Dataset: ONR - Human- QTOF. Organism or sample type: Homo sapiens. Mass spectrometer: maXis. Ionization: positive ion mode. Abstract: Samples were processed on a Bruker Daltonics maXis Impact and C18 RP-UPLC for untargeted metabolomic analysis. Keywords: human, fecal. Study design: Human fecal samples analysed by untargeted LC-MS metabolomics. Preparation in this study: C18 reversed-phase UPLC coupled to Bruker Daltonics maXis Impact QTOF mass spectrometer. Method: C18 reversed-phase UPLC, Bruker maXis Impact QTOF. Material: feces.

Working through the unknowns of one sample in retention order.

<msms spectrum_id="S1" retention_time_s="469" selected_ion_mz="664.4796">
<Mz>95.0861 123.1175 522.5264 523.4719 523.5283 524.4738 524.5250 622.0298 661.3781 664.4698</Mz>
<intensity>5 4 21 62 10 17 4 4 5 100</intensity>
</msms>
By mass alone: 123.1175 C9H15+, 95.0861 C7H11+. No formula scored well. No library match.

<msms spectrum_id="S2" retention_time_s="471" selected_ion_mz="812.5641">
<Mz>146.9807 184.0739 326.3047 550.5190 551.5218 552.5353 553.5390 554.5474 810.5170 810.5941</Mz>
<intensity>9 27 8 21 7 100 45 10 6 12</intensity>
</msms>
Fragment formulas: 552.5353 C35H70NO3+, 184.0739 C5H15NO4P+. C41H83NO12P+; most likely C41H82NO12P as [M+H]+. No structure assigned. Estimated probability 0.81.

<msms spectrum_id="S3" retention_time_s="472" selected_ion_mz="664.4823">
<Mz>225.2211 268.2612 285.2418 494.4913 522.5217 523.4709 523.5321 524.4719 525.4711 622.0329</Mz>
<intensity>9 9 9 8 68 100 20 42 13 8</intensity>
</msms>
Tentative formulas, best first: C35H70NO8S+ (score 0.38, explains 74%). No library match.

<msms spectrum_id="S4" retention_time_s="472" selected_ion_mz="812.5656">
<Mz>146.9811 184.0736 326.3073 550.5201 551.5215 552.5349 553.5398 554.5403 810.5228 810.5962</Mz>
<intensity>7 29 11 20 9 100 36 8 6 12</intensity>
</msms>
Peaks explained: 552.5349 C35H70NO3+, 550.5201 C35H68NO3+, 326.3073 C20H40NO2+, 184.0736 C5H15NO4P+. C41H83NO12P+; most likely C41H82NO12P as [M+H]+. No structure assigned. Estimated probability 0.80.

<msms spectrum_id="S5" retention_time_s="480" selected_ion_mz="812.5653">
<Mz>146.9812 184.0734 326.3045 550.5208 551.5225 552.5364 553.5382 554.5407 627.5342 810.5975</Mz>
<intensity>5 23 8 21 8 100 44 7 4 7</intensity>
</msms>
Peaks explained: 552.5364 C35H70NO3+, 550.5208 C35H68NO3+, 184.0734 C5H15NO4P+. C41H83NO12P+; most likely C41H82NO12P as [M+H]+. No structure assigned. Estimated probability 0.81.

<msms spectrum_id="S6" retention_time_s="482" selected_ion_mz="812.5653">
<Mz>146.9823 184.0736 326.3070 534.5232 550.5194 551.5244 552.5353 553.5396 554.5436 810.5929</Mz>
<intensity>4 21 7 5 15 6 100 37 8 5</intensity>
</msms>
Assigned ions: 552.5353 C35H70NO3+, 550.5194 C35H68NO3+, 326.3070 C20H40NO2+, 184.0736 C5H15NO4P+. C41H83NO12P+; most likely C41H82NO12P as [M+H]+. No structure assigned. Estimated probability 0.82.

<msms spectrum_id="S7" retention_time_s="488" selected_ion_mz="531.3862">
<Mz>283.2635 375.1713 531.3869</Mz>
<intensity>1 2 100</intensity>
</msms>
Composition C27H56NaO8+; not identified further. Another ion of the same compound would help confirm this.

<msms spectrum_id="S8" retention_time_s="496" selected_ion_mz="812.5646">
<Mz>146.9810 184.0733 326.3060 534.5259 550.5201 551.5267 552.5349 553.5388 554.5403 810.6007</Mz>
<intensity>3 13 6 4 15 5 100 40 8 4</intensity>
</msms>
Peaks explained: 552.5349 C35H70NO3+, 550.5201 C35H68NO3+, 326.3060 C20H40NO2+, 184.0733 C5H15NO4P+. C41H83NO12P+; most likely C41H82NO12P as [M+H]+. No structure assigned. Estimated probability 0.83.

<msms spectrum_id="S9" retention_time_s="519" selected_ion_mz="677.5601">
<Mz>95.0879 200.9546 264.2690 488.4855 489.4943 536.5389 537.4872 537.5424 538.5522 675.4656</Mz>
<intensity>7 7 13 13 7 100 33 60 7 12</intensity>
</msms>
Reads as inorganic or metal-containing ion. Estimated probability 0.80.

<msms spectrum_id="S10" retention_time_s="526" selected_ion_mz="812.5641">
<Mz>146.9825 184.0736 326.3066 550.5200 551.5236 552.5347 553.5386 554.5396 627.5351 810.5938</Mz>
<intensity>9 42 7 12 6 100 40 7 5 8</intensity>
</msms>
Fragment formulas: 552.5347 C35H70NO3+, 550.5200 C35H68NO3+, 184.0736 C5H15NO4P+. C41H83NO12P+; most likely C41H82NO12P as [M+H]+. No structure assigned. Estimated probability 0.81.

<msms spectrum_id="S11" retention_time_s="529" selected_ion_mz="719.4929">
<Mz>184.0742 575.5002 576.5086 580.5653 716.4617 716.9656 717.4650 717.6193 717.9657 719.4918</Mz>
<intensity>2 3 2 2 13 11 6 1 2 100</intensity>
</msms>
Composition C36H72NaO12+; not identified further. Another ion of the same compound would help confirm this.

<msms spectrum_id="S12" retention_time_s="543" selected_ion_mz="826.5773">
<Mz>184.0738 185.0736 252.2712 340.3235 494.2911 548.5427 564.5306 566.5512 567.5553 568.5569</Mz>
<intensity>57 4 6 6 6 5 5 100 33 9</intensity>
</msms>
Fragment formulas: 566.5512 C36H72NO3+, 548.5427 C36H70NO2+, 494.2911 C23H45NO8P+, 340.3235 C21H42NO2+, 184.0738 C5H15NO4P+. Likely the lipid PI-Cer 36:0;O3 (C42H84NO12P, [M+H]+). Estimated probability 0.78.

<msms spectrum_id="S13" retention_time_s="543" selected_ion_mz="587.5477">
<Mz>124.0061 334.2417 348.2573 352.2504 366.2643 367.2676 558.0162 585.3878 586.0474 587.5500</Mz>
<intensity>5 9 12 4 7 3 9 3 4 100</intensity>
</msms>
Ion formula probably C36H72N2NaO2+. Another ion of the same compound would help confirm this.

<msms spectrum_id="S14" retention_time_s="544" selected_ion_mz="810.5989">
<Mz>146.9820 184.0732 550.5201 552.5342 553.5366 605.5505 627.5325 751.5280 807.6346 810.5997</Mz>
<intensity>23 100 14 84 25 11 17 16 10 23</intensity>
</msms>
Precursor loses C3H9N to 751.5280. Fragment formulas: 751.5280 C43H76O8P+, 627.5325 C41H71O4+, 605.5505 C39H73O4+, 552.5342 C35H70NO3+, 550.5201 C35H68NO3+, 184.0732 C5H15NO4P+. C46H85NO8P+; most likely C46H84NO8P as [M+H]+. No structure assigned. Class: Glycerophospholipids. Estimated probability 0.74.

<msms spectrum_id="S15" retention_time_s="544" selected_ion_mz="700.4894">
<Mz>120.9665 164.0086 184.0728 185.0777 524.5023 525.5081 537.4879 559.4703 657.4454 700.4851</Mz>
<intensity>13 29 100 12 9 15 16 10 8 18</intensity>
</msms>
Assigned ions: 657.4454 C34H67NaO8P+, 559.4703 C34H64NaO4+, 524.5023 C33H66NO3+, 164.0086 C2H8NNaO4P+. Ion formula probably C36H72NNaO8P+. Class: Glycerophospholipids. Estimated probability 0.74.

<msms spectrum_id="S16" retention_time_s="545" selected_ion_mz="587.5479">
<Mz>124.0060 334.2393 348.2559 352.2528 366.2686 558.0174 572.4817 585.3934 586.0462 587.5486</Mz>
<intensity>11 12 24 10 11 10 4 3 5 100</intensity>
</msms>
Ion formula probably C36H72N2NaO2+. Another ion of the same compound would help confirm this.

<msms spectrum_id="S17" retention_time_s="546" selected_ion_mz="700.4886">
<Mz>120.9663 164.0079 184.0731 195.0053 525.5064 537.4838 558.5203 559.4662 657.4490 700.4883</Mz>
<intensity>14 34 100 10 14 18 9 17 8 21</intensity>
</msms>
Precursor loses C2H8NO4P to 559.4662. Peaks explained: 657.4490 C34H67NaO8P+, 558.5203 C35H69NNaO2+, 164.0079 C2H8NNaO4P+. Ion formula probably C36H72NNaO8P+. Class: Glycerophospholipids. Estimated probability 0.74.

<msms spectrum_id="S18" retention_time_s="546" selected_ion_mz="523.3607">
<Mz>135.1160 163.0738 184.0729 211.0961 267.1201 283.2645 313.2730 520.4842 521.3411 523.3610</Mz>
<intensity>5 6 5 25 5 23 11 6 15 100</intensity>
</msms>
Ion formula probably C28H52NaO7+.

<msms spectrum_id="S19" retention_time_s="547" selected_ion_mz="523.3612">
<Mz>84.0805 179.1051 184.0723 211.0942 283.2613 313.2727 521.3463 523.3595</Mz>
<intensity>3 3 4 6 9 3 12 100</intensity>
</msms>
By mass alone: 84.0805 C5H10N+. No formula scored well. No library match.

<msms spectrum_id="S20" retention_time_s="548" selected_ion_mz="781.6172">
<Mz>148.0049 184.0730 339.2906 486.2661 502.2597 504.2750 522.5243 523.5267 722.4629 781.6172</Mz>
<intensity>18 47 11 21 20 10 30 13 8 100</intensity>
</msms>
No formula scored well. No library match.

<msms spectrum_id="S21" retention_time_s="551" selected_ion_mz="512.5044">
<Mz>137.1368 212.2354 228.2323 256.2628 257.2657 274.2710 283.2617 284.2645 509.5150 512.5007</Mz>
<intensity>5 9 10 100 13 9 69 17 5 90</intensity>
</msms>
Tentative formulas, best first: C32H66NO3+ (score 0.82, explains 49%). If right, neutral C32H65NO3, [M+H]+. If C32H66NO3+: fragment formulas: 283.2617 C18H35O2+, 256.2628 C16H34NO+, 228.2323 C14H30NO+. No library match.

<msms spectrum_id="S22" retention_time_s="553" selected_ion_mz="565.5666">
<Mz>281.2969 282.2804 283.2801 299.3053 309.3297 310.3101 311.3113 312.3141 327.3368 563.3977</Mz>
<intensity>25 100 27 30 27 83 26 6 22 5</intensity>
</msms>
Peaks explained: 327.3368 C20H43N2O+, 310.3101 C20H40NO+, 299.3053 C18H39N2O+, 282.2804 C18H36NO+, 281.2969 C18H37N2+. [M+H]+ of C36H72N2O2; probably N-[2-(hexadecanoylamino)ethyl]octadecanamide, CCCCCCCCCCCCCCCCCC(=O)NCCNC(=O)CCCCCCCCCCCCCCC or a near isomer. Estimated probability 0.73.
Ranked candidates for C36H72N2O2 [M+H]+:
N-[2-(hexadecanoylamino)ethyl]octadecanamide, CCCCCCCCCCCCCCCCCC(=O)NCCNC(=O)CCCCCCCCCCCCCCC, p=0.73
not listed, p=0.27

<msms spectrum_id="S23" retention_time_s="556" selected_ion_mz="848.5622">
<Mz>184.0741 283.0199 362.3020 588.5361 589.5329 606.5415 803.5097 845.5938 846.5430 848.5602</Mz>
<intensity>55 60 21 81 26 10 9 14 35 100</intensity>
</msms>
Fragments: 803.5097 C40H77NaO12P+, 362.3020 C21H41NNaO2+. Likely the lipid PI-Cer 36:0;O3 (C42H84NO12P, [M+Na]+). Estimated probability 0.76.

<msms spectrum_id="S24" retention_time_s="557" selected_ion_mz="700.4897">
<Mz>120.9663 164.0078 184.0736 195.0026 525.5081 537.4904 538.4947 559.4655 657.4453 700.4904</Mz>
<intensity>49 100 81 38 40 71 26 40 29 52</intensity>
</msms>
Fragments: 657.4453 C34H67NaO8P+, 537.4904 C34H65O4+, 195.0026 C3H9NaO6P+, 164.0078 C2H8NNaO4P+. Ion formula probably C36H72NNaO8P+. Class: Glycerophospholipids. Estimated probability 0.74.

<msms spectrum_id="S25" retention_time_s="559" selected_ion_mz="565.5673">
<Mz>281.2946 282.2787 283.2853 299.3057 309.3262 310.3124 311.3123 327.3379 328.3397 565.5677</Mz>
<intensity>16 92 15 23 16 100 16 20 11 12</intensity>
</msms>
Assigned ions: 310.3124 C20H40NO+, 299.3057 C18H39N2O+, 282.2787 C18H36NO+. [M+H]+ of C36H72N2O2; probably N-[2-(hexadecanoylamino)ethyl]octadecanamide, CCCCCCCCCCCCCCCCCC(=O)NCCNC(=O)CCCCCCCCCCCCCCC or a near isomer. Class: Fatty Acyls. Estimated probability 0.73.
Ranked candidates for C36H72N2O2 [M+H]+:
N-[2-(hexadecanoylamino)ethyl]octadecanamide, CCCCCCCCCCCCCCCCCC(=O)NCCNC(=O)CCCCCCCCCCCCCCC, p=0.73
not listed, p=0.27

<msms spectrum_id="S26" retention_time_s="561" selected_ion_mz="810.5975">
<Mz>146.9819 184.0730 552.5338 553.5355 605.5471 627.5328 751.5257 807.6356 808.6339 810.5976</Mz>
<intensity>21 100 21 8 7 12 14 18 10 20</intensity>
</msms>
Precursor loses C3H9N to 751.5257. Fragments: 751.5257 C43H76O8P+, 627.5328 C41H71O4+, 552.5338 C35H70NO3+, 184.0730 C5H15NO4P+. Likely the lipid PC 38:4 (C46H84NO8P, [M+H]+). Estimated probability 0.73.

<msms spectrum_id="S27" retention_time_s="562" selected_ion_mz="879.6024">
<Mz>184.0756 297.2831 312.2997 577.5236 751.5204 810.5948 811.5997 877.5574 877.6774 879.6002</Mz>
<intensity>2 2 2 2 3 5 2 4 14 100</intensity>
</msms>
Ion formula probably C44H88NaO15+. Another ion of the same compound would help confirm this.

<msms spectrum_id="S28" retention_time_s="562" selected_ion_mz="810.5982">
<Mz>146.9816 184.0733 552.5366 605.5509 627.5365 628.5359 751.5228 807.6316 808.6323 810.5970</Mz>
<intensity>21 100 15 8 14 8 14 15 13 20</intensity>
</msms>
Precursor loses C3H9N to 751.5228. Main product ions: 627.5365 C41H71O4+, 552.5366 C35H70NO3+, 184.0733 C5H15NO4P+. Likely the lipid PC 38:4 (C46H84NO8P, [M+H]+). Estimated probability 0.74.

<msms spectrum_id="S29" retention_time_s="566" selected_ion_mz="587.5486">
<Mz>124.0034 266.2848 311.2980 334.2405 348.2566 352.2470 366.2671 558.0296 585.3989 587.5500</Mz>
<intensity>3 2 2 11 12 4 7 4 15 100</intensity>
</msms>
Ion formula probably C36H72N2NaO2+. Another ion of the same compound would help confirm this.

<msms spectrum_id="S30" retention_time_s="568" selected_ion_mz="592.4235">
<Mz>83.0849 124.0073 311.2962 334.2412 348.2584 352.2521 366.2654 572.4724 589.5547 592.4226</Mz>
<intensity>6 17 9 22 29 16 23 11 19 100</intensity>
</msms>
By mass alone: 83.0849 C6H11+. No formula scored well. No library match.
